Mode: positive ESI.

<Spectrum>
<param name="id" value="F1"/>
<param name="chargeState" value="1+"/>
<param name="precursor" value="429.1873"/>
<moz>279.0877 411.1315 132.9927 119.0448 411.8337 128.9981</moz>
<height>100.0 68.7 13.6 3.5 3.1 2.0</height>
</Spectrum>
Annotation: Ion formula probably C24H29O7+. This scan alone may not settle the call. tR 578 s.

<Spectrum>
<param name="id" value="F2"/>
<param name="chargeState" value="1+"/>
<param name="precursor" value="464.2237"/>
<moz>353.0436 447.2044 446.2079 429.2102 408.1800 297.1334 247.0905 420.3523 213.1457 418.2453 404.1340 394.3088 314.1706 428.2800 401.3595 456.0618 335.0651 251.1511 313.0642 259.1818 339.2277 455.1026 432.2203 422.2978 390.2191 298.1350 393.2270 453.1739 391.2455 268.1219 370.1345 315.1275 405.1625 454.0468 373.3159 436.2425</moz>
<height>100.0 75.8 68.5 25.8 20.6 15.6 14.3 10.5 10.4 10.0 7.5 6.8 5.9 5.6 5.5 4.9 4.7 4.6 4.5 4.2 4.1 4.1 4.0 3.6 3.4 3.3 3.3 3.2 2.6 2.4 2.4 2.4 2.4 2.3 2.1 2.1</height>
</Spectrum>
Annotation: Ion formula probably C24H34NO8+. Another ion of the same compound would help confirm this. tR 614 s.

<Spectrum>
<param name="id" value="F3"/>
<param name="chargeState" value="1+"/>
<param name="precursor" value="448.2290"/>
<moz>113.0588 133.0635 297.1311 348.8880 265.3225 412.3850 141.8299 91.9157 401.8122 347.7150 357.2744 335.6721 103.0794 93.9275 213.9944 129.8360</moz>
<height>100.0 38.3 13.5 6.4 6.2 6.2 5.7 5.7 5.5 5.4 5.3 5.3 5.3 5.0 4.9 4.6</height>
<ion>"C6H9O2+" "C9H9O+" "C15H21O6+" "" "" "" "" "" "" "" "" "" "" "" "" ""</ion>
</Spectrum>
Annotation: Ion formula probably C24H34NO7+. tR 616 s.

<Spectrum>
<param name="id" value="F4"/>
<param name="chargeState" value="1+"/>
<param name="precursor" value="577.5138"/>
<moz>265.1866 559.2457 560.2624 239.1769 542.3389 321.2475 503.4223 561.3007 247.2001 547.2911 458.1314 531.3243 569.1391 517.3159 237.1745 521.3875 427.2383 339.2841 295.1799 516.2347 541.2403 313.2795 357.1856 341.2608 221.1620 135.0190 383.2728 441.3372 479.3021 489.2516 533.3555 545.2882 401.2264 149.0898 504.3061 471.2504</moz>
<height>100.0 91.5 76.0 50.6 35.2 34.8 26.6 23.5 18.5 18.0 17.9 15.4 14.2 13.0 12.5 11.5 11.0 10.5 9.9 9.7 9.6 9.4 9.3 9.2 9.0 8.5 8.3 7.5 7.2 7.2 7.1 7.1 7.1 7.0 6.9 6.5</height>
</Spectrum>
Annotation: The ion is C37H69O4+. This scan alone may not settle the call. tR 589 s.

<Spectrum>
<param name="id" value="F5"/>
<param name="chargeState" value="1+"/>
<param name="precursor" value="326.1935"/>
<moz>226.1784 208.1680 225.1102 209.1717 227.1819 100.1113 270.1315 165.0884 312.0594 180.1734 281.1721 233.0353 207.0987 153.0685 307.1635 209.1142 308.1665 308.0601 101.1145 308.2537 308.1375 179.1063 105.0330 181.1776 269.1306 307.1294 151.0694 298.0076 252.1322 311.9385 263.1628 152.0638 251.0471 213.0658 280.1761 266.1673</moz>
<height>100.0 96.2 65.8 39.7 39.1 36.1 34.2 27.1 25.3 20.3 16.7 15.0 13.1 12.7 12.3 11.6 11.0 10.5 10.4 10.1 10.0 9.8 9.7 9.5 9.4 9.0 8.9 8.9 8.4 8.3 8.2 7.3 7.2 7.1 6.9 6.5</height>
<ion>"C13H24NO2+" "C13H22NO+" "C12H17O4+" "" "" "C6H14N+" "C13H20NO5+ (C4H8 lost)" "" "" "C12H22N+" "C16H25O4+ (CH3NO lost)" "" "" "C12H9+" "" "" "" "" "" "" "" "C11H15O2+" "C7H5O+" "" "" "" "" "" "" "" "C16H23O3+ (CH5NO2 lost)" "" "" "" "" ""</ion>
</Spectrum>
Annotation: Ion formula probably C17H28NO5+. tR 595 s.

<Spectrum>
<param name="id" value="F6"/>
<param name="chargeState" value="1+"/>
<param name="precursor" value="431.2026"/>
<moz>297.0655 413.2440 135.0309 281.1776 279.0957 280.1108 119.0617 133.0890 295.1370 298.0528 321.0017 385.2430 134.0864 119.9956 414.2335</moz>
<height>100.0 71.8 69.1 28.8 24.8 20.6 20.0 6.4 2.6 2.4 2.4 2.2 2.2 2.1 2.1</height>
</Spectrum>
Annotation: Ion formula probably C24H31O7+. This scan alone may not settle the call. Much of the strong signal is not assigned to this ion. tR 611 s.

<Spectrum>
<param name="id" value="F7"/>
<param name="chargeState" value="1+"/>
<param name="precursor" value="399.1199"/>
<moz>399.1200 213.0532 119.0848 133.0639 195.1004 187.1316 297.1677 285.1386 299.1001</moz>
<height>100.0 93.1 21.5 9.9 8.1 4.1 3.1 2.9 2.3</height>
<ion>"C25H19O5+ (precursor)" "C13H9O3+" "C9H11+" "C9H9O+" "" "" "" "" ""</ion>
</Spectrum>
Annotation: Ion formula probably C25H19O5+. tR 623 s.
Ranked candidates for C25H18O5 [M+H]+: bis[4-(4-hydroxyphenoxy)phenyl]methanone, O=C(c1ccc(Oc2ccc(O)cc2)cc1)c1ccc(Oc2ccc(O)cc2)cc1 (24%); bis[4-hydroxy-2-(4-hydroxyphenyl)phenyl]methanone, O=C(c1ccc(O)cc1-c1ccc(O)cc1)c1ccc(O)cc1-c1ccc(O)cc1 (9%); bis[4-(3-hydroxyphenoxy)phenyl]methanone, O=C(c1ccc(Oc2cccc(O)c2)cc1)c1ccc(Oc2cccc(O)c2)cc1 (7%); bis[4-(2-hydroxyphenoxy)phenyl]methanone, O=C(c1ccc(Oc2ccccc2O)cc1)c1ccc(Oc2ccccc2O)cc1 (5%); bis[3-hydroxy-2-(4-hydroxyphenyl)phenyl]methanone, O=C(c1cccc(O)c1-c1ccc(O)cc1)c1cccc(O)c1-c1ccc(O)cc1 (4%); not listed (51%)

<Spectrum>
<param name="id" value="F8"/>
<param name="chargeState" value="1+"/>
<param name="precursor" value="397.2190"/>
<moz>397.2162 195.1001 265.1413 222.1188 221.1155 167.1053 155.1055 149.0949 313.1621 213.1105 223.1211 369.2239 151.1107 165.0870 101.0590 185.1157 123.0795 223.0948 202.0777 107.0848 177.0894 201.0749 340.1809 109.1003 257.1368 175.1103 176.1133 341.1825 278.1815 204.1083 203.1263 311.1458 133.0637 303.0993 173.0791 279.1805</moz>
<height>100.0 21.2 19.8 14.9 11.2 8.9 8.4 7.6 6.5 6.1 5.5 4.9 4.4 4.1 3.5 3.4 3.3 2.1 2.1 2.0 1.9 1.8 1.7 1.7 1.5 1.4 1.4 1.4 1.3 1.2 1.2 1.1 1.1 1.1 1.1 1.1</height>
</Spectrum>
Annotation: Losses from the precursor: CO to 369.2239. Small ions: 155.1055 C9H15O2+, 151.1107 C10H15O+, 149.0949 C10H13O+, 123.0795 C8H11O+, 109.1003 C8H13+, 107.0848 C8H11+, 101.0590 C5H9O2+. tR 576 s.

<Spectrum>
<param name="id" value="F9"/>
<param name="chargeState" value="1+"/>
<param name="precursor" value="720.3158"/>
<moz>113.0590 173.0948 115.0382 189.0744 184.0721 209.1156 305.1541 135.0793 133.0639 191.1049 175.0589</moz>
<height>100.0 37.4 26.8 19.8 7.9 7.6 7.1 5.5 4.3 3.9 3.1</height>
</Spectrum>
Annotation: Small ions: 135.0793 C9H11O+, 115.0382 C5H7O3+, 113.0590 C6H9O2+. Ranked ion formulas (unconfirmed): C34H51NNaO14+, score 0.22. tR 597 s.

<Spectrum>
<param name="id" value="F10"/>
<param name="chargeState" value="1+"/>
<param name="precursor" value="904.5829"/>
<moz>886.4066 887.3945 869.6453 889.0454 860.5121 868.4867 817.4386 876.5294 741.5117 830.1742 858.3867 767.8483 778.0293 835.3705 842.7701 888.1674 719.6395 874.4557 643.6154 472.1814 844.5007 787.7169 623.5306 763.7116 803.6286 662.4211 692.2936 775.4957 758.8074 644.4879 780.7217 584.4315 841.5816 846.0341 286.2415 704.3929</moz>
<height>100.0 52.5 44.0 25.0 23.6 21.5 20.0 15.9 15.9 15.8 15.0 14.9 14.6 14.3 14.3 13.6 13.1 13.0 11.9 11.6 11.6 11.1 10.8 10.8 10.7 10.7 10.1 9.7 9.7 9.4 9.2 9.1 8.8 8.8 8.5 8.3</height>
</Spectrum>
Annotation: Ion formula probably C47H87NO13P+. This scan alone may not settle the call. Much of the strong signal is not assigned to this ion. tR 620 s.

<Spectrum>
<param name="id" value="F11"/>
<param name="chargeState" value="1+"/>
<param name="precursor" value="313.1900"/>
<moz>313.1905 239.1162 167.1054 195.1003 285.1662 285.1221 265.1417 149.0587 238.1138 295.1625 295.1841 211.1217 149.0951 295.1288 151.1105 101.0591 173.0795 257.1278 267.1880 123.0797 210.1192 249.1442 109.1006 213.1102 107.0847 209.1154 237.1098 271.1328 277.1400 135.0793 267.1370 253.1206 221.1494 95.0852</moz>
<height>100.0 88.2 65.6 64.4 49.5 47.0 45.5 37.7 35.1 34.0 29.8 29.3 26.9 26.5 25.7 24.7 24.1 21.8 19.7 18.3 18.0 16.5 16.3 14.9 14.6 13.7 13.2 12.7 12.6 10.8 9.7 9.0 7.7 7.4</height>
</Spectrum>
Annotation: Losses from the precursor: C4H8 to 257.1278. Small ions: 151.1105 C10H15O+, 149.0951 C10H13O+, 135.0793 C9H11O+, 123.0797 C8H11O+, 109.1006 C8H13+, 107.0847 C8H11+, 101.0591 C5H9O2+, 95.0852 C7H11+. tR 575 s.

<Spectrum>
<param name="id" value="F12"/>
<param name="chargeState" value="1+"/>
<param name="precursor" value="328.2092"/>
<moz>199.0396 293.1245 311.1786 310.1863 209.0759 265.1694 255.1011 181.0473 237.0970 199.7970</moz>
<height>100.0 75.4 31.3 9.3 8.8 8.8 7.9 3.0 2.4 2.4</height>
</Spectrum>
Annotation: Ion formula probably C17H30NO5+. This scan alone may not settle the call. Much of the strong signal is not assigned to this ion. tR 608 s.

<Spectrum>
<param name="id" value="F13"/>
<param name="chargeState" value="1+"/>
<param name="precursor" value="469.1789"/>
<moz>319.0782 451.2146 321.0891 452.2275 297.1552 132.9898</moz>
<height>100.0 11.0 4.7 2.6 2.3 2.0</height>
<ion>"C16H15O7+" "" "" "" "" ""</ion>
</Spectrum>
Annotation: Ion C24H30NaO8+, likely [M+Na]+ of C24H30O8; structure open. This scan alone may not settle the call. tR 615 s.

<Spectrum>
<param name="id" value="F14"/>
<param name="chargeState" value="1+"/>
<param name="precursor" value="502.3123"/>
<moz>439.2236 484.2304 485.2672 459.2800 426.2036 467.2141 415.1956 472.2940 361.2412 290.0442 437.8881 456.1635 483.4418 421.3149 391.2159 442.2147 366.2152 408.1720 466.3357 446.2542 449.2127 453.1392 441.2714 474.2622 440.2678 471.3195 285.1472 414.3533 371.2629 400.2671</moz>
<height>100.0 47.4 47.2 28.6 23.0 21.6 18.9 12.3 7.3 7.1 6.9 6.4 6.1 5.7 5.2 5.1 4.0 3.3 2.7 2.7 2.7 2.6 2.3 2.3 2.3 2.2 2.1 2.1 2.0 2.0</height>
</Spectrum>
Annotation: The ion is C29H44NO6+. This scan alone may not settle the call. Much of the strong signal is not assigned to this ion. tR 594 s.

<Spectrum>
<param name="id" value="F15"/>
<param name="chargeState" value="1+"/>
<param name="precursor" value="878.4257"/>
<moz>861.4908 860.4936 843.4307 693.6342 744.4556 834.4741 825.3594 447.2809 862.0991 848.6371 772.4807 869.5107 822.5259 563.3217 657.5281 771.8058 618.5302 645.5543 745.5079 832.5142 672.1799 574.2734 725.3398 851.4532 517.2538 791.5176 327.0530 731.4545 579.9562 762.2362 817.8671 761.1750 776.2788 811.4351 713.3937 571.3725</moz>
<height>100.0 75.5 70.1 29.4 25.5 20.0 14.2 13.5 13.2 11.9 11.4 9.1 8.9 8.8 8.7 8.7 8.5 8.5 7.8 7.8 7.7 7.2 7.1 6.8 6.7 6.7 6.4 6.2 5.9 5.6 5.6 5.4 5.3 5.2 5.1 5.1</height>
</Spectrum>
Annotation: Ion formula probably C48H64NO14+. Another ion of the same compound would help confirm this. Much of the strong signal is not assigned to this ion. tR 601 s.

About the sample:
Source: Homo sapiens
Mass spectrometer: LTQ Orbitrap Velos
Preparation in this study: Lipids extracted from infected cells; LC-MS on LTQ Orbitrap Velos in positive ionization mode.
Strain: 2B4
Dose: MOI 5
Treatment: icSARS-CoV delta ORF6 mutant infection
Time: 0 h post-infection
Material: cells
Method: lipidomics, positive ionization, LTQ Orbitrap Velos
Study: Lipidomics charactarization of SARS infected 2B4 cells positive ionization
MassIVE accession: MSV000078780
